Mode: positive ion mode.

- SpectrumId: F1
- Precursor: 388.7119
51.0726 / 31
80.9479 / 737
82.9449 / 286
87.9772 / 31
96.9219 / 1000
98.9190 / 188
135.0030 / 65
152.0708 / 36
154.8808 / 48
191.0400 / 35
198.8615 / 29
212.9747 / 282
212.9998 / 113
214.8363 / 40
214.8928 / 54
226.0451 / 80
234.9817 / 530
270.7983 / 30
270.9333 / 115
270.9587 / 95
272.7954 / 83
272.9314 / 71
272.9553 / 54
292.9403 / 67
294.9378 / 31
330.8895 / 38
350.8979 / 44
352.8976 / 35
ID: Likely inorganic or metal-containing ion. Confidence 0.65.

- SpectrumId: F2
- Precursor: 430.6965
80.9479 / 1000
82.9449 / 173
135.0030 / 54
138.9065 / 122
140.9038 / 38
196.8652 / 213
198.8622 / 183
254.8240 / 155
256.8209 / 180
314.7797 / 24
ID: Likely inorganic or metal-containing ion. Confidence 0.80.

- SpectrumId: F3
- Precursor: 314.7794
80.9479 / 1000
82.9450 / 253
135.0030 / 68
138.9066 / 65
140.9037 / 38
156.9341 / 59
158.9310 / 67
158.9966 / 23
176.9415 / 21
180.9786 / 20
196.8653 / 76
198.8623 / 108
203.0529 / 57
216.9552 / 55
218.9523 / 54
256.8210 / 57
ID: Likely inorganic or metal-containing ion. Confidence 0.80.

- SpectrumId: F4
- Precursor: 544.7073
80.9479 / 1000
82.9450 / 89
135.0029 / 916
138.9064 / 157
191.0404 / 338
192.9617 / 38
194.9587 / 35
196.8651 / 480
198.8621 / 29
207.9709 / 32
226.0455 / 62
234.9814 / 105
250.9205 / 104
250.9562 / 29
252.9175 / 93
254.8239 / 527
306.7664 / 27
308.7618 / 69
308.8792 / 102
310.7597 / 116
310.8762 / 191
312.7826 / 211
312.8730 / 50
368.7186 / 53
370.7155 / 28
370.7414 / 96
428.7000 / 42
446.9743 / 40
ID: Likely inorganic or metal-containing ion. Confidence 0.65.

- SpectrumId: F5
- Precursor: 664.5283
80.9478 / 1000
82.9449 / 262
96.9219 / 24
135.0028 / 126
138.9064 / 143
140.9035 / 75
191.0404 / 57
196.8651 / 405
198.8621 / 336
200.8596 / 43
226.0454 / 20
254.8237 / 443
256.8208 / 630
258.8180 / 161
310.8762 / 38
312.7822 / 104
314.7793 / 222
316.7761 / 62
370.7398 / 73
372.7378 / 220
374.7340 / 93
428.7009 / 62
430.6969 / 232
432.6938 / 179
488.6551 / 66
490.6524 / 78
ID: Likely inorganic or metal-containing ion. Confidence 0.80.

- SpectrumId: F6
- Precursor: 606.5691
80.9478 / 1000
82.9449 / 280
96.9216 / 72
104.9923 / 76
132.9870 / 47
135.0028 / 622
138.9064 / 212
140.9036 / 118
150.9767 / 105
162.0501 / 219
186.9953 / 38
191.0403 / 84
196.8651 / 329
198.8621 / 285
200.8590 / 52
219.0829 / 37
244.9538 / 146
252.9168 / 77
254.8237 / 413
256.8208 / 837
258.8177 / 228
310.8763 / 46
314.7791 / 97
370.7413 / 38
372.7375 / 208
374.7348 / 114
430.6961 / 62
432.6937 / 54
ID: Likely inorganic or metal-containing ion. Confidence 0.80.

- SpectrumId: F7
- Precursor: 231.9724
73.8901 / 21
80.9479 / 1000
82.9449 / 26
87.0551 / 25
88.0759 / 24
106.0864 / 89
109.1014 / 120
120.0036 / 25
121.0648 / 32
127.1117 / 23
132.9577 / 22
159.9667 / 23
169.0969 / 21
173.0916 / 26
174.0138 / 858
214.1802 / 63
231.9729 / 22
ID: No confident match or formula.

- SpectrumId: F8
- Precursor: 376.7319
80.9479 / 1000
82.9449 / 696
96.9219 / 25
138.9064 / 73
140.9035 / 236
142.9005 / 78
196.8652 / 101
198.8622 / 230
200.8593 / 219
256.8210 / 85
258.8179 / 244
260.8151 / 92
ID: Likely inorganic or metal-containing ion. Confidence 0.80.

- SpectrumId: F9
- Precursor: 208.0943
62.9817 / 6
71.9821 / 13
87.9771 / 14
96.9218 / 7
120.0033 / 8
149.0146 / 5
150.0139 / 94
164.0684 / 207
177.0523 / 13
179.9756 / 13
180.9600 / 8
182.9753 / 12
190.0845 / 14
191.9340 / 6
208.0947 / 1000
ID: Tentative composition C9H15NNaO3+. Confidence 0.76.
Peak formulas, by exact mass: 164.0684 C7H11NNaO2+ (loss of C2H4O); 177.0523 C8H10NaO3+ (loss of CH5N); 190.0845 C9H13NNaO2+ (loss of H2O); 208.0947 precursor

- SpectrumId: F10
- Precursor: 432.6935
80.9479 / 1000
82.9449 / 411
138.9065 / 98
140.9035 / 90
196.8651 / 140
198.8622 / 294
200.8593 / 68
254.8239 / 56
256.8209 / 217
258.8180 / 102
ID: Likely inorganic or metal-containing ion. Confidence 0.80.

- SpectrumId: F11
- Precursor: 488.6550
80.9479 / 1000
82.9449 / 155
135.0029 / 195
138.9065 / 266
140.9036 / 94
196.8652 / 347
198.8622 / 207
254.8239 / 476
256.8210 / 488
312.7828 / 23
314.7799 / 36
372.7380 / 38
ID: Likely inorganic or metal-containing ion. Confidence 0.80.

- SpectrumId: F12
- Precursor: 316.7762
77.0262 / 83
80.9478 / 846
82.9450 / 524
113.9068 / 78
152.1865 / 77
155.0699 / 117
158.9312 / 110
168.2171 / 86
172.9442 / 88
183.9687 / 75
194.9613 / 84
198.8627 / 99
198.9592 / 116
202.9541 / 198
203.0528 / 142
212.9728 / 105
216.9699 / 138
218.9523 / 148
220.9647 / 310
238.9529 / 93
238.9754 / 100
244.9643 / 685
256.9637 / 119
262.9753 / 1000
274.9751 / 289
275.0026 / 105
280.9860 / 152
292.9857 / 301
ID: Likely inorganic or metal-containing ion. Confidence 0.65.

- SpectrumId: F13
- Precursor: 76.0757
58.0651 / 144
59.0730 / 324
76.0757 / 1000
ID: Best structure, with high confidence: Trimethylamine N-oxide, C[N+](C)(C)[O-] (C3H9NO, [M+H]+). Class: Organonitrogen compounds. Confidence 0.90.
Peak formulas, by exact mass: 58.0651 C3H8N+ (loss of H2O); 76.0757 precursor
Ranked candidates for C3H9NO [M+H]+: Trimethylamine N-oxide, C[N+](C)(C)[O-], p=90%; none of these, p=10%

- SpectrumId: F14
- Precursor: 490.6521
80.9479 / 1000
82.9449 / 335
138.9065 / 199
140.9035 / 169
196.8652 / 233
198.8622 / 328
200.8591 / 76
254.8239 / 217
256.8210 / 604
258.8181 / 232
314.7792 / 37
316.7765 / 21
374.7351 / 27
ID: Likely inorganic or metal-containing ion. Confidence 0.80.

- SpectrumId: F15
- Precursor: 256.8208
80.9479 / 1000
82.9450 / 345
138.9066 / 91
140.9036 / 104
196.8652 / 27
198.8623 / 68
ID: Likely inorganic or metal-containing ion. Confidence 0.80.

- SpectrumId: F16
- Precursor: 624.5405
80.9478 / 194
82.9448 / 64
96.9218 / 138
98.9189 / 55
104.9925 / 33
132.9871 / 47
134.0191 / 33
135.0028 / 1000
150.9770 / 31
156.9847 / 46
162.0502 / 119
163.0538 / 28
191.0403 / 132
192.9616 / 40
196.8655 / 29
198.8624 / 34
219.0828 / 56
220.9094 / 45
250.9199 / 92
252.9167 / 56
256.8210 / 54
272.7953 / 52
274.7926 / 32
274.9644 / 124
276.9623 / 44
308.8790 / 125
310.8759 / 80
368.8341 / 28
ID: Likely inorganic or metal-containing ion. Confidence 0.65.

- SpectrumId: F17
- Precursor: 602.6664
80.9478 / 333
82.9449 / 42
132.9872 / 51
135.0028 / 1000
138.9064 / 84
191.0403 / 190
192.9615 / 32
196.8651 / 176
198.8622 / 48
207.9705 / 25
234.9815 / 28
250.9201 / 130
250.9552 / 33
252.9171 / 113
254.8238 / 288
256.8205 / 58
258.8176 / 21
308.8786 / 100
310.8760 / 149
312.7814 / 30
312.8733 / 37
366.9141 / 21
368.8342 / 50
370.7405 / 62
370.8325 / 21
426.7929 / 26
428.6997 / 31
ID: Likely inorganic or metal-containing ion. Confidence 0.65.

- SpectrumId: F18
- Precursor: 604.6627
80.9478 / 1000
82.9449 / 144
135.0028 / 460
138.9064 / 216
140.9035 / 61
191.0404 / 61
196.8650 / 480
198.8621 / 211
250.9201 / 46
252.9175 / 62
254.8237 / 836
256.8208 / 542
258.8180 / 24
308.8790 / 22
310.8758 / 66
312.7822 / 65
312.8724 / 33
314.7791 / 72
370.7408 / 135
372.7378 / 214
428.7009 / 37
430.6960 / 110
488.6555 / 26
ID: Likely inorganic or metal-containing ion. Confidence 0.65.

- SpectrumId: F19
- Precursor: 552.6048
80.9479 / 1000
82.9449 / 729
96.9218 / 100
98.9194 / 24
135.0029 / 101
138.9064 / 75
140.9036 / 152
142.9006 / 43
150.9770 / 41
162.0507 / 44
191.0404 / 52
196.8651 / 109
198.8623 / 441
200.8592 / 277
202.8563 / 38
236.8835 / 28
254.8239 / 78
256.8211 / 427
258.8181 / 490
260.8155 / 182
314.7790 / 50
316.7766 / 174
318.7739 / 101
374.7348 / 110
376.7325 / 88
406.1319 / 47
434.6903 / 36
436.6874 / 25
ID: Likely inorganic or metal-containing ion. Confidence 0.80.
